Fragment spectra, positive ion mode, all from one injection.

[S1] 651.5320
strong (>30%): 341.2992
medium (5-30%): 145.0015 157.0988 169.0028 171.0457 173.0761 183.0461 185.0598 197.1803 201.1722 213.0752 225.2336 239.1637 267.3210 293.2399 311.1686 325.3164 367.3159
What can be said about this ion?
Ion formula C43H71O4+; adduct and structure open. This scan alone may not settle the call. Some main peaks are unassigned, so the spectrum may be mixed. Observed at 2971 s.

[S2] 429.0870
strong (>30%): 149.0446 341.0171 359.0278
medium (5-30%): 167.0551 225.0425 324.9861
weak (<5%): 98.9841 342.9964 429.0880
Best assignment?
Reads as siloxane background ion. (p = 0.95). Observed at 2977 s.

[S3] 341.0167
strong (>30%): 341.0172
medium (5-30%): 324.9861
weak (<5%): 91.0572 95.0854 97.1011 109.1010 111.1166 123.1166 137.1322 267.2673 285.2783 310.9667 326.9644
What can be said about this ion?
Fragments with one fitting formula: 123.1166 C9H15+, 109.1010 C8H13+, 97.1011 C7H13+, 95.0854 C7H11+. Candidate ion formulas, none certain: C10H15O9P2+ 0.36. Observed at 2980 s.

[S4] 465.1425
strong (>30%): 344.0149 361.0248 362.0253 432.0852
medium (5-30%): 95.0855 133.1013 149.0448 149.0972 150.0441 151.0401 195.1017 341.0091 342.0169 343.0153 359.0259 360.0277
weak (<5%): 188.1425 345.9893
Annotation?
Fragments with one fitting formula: 133.1013 C10H13+, 95.0855 C7H11+. Observed at 2981 s.

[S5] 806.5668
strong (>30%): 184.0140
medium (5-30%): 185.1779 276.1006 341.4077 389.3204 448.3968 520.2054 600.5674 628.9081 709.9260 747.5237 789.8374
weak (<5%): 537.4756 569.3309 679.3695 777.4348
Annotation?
Tentative composition C46H81NO8P+. This scan alone may not settle the call. Observed at 2983 s.

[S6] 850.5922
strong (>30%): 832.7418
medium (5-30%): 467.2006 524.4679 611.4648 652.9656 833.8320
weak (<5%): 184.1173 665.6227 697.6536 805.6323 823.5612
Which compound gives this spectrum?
Tentative composition C48H85NO9P+. This scan alone may not settle the call. Some main peaks are unassigned, so the spectrum may be mixed. Observed at 2988 s.

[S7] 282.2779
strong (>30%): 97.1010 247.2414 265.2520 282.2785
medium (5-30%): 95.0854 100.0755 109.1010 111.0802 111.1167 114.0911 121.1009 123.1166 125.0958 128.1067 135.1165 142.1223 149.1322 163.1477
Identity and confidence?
Mass differences fit NH3 to 265.2520, H2O + NH3 to 247.2414. Tentatively the lipid FA 18:1 amide (C18H35NO, [M+H]+). (p = 0.53). Observed at 2989 s.

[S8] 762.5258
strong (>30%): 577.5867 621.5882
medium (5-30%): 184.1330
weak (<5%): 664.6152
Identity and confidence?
Ion formula C40H77NO10P+; adduct and structure open. This scan alone may not settle the call. Observed at 2993 s.

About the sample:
Sample origin: Mus musculus
Acquired on: LTQ Orbitrap Velos
Time: 6 days
Strain: C57BL/6J
Material: brain cortex
Treatment: mock (PBS)
Extract: MPLEx chloroform/methanol, lipid phase
Method: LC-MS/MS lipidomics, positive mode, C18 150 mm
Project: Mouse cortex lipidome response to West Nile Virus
Tags: omics, lipidomics, WNV
